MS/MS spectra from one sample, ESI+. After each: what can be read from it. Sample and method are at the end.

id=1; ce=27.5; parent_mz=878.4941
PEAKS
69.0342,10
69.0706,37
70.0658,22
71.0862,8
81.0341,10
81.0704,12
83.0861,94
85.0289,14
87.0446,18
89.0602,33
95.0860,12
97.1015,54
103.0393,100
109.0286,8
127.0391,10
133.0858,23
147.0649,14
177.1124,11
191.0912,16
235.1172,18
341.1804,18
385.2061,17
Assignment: Small ions: 133.0858 C6H13O3+, 127.0391 C6H7O3+, 109.0286 C6H5O2+, 103.0393 C4H7O3+, 97.1015 C7H13+, 95.0860 C7H11+, 89.0602 C4H9O2+, 87.0446 C4H7O2+, 85.0289 C4H5O2+, 83.0861 C6H11+, 81.0704 C6H9+, 81.0341 C5H5O+, 71.0862 C5H11+. Formula: undetermined. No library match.

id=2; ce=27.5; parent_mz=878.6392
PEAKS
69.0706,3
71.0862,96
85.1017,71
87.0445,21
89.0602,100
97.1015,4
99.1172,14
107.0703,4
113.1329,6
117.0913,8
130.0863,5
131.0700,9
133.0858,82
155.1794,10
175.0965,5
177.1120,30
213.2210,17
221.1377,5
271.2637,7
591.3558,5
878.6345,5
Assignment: [M+NH4]+ of C43H88O16; a weak lead is CCCCCCCCCCCCCOCCOCCOCCOCCOCCOCCOCCOCCOCCOCCOCCOCCOCCOCCOCCO or something close to it. (p = 0.51).
Chance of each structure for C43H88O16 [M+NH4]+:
CCCCCCCCCCCCCOCCOCCOCCOCCOCCOCCOCCOCCOCCOCCOCCOCCOCCOCCOCCO, p=0.28
CC(C)CCCCCCCCCCOCCOCCOCCOCCOCCOCCOCCOCCOCCOCCOCCOCCOCCOCCOCCO, p=0.07
other, p=0.65
Peak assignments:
71.0862 = C5H11+
85.1017 = C6H13+
87.0445 = C4H7O2+
89.0602 = C4H9O2+
99.1172 = C7H15+
107.0703 = C4H11O3+
113.1329 = C8H17+
117.0913 = C6H13O2+
131.0700 = C6H11O3+
133.0858 = C6H13O3+
155.1794 = C11H23+
175.0965 = C8H15O4+
177.1120 = C8H17O4+
213.2210 = C14H29O+
221.1377 = C10H21O5+
271.2637 = C17H35O2+
878.6345 = C43H92NO16+ (precursor)

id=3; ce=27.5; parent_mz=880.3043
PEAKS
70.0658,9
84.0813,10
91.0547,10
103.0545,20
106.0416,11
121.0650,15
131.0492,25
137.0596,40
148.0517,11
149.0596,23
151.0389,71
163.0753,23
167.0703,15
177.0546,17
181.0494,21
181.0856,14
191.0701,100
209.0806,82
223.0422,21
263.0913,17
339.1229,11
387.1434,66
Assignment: Small ions: 121.0650 C8H9O+, 103.0545 C8H7+, 91.0547 C7H7+, 84.0813 C5H10N+. Formula: undetermined. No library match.

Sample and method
Organism listed for the study: Polygonatum cyrtonema
Acquired on: Q Exactive
Title: Reference metabolome of Polygonatum cyrtonema, several tissues, redundant spectra removed
